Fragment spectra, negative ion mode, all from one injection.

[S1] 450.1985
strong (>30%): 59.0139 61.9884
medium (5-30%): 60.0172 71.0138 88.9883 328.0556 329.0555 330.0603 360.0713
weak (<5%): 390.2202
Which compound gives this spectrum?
Ranked ion formulas (unconfirmed): C19H32NO11- (score 0.75, explains 59%). If C19H32NO11-: fragment formulas: 88.9883 C2HO4-, 71.0138 C3H3O2-, 59.0139 C2H3O2-. Energy setting: 27.5.

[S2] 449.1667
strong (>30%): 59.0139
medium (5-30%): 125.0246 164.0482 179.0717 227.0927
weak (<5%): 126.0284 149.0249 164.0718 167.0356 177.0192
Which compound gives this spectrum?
Ion formula probably C19H29O12-. Confidence 0.86. Energy setting: 27.5.
Assigned peaks: 59.0139 C2H3O2- | 125.0246 C6H5O3- | 149.0249 C8H5O3- | 164.0482 C9H8O3-• | 177.0192 C9H5O4- | 179.0717 C10H11O3- | 227.0927 C11H15O5-

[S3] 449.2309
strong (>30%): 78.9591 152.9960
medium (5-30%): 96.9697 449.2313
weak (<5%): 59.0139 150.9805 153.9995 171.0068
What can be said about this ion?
Tentatively the lipid LPA 18:2;O (C21H39O8P, [M-H]-). Confidence 0.94. Energy setting: 27.5.
Assigned peaks: 78.9591 O3P- | 96.9697 H2O4P- | 152.9960 C3H6O5P- | 171.0068 C3H8O6P- | 449.2313 C21H38O8P- (precursor)

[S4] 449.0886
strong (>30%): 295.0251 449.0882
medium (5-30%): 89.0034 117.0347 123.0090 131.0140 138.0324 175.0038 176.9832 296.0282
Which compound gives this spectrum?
Ion formula probably C24H17O9-. Confidence 0.59. Energy setting: 27.5.
Assigned peaks: 117.0347 C8H5O- | 138.0324 C7H6O3-• | 449.0882 C24H17O9- (precursor)

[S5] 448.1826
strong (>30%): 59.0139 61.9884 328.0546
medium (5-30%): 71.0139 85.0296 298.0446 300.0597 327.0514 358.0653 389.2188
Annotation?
Low-mass fragments fit 85.0296 C4H5O2-, 71.0139 C3H3O2-, 59.0139 C2H3O2-. Energy setting: 27.5.

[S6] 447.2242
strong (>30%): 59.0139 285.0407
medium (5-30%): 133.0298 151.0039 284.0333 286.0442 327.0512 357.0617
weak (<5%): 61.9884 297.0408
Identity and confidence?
The ion is C21H35O10-. Much of the strong signal is not assigned to this ion. Energy setting: 27.5.

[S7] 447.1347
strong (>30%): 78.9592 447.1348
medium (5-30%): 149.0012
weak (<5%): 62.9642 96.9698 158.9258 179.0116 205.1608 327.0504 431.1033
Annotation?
Ion formula probably C19H29O8P2-. Confidence 0.57. Energy setting: 27.5.
Ranked candidates for C19H30O8P2 [M-H]-: CC(C)(C)c1ccc(OP2(=O)OCC3(COP(=O)(O)OC3)CO2)c(C(C)(C)C)c1, p=0.47 | none of these, p=0.53
Assigned peaks: 78.9592 O3P- | 96.9698 H2O4P- | 149.0012 C4H6O4P- | 179.0116 C5H8O5P- | 205.1608 C14H21O- | 431.1033 C18H25O8P2- | 447.1348 C19H29O8P2- (precursor)

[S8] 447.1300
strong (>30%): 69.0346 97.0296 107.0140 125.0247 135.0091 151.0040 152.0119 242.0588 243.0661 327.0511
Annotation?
Tentatively CC(=O)OC1C(Oc2ccc(O)cc2C(=O)OCc2ccccc2)OC(CO)C(O)C1O or a related isomer (C22H24O10, [M-H]-). Class: Organooxygen compounds. Confidence 0.52. Energy setting: 27.5.
Assigned peaks: 69.0346 C4H5O- | 97.0296 C5H5O2- | 125.0247 C6H5O3- | 152.0119 C7H4O4-• | 242.0588 C14H10O4-• | 243.0661 C14H11O4- | 327.0511 C17H11O7-

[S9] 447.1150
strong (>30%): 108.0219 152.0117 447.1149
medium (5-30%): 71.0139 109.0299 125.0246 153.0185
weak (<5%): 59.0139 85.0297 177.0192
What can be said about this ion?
Tentatively O=C(O)c1cc(OC2OC(CO)C(O)C(O)C2OC2OCC(O)(CO)C2O)ccc1O or a related isomer (C18H24O13, [M-H]-). Class: Organooxygen compounds. Confidence 0.64. Energy setting: 27.5.
Ranked candidates for C18H24O13 [M-H]-: O=C(O)c1cc(OC2OC(CO)C(O)C(O)C2OC2OCC(O)(CO)C2O)ccc1O, p=0.64 | none of these, p=0.36
Assigned peaks: 59.0139 C2H3O2- | 71.0139 C3H3O2- | 85.0297 C4H5O2- | 108.0219 C6H4O2-• | 109.0299 C6H5O2- | 125.0246 C6H5O3- | 152.0117 C7H4O4-• | 177.0192 C9H5O4- | 447.1149 C18H23O13- (precursor)

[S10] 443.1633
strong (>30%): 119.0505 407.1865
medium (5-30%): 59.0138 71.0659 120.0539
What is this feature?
Ion formula probably C25H28ClO5-. Confidence 0.90. Energy setting: 27.5.
Assigned peaks: 59.0138 C2H3O2- | 119.0505 C8H7O- | 407.1865 C25H27O5-

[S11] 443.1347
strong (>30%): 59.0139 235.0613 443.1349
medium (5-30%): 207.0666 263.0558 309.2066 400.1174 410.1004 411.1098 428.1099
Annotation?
Ion formula probably C23H23O9-. Confidence 0.84. Energy setting: 27.5.
Assigned peaks: 59.0139 C2H3O2- | 207.0666 C11H11O4- | 235.0613 C12H11O5- | 263.0558 C13H11O6- | 400.1174 C21H20O8-• | 410.1004 C22H18O8-• | 411.1098 C22H19O8- | 443.1349 C23H23O9- (precursor)

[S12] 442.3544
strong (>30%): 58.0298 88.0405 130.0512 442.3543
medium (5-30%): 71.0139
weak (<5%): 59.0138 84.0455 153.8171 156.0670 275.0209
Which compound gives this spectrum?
Ion formula probably C25H48NO5-. Confidence 0.51. Energy setting: 27.5.
Assigned peaks: 58.0298 C2H4NO- | 71.0139 C3H3O2- | 84.0455 C4H6NO- | 88.0405 C3H6NO2- | 130.0512 C5H8NO3- | 442.3543 C25H48NO5- (precursor)

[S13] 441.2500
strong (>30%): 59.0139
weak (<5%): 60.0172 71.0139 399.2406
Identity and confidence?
Ion formula probably C23H37O8-. Confidence 0.81. Energy setting: 27.5.
Assigned peaks: 59.0139 C2H3O2-

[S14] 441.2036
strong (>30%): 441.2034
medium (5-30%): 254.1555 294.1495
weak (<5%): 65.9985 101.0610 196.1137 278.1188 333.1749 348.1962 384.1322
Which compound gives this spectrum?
Low-mass fragments fit 101.0610 C5H9O2-. Energy setting: 27.5.

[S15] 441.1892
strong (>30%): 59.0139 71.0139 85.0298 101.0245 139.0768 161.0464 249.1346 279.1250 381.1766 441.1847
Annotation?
Low-mass fragments fit 139.0768 C8H11O2-, 101.0245 C4H5O3-, 85.0298 C4H5O2-, 71.0139 C3H3O2-, 59.0139 C2H3O2-. Energy setting: 27.5.

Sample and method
Source given for the study: Rhynchosia volubilis
Mass spectrometer: Q Exactive
Data set: Reference metabolome of Rhynchosia volubilis, several tissues, redundant spectra removed
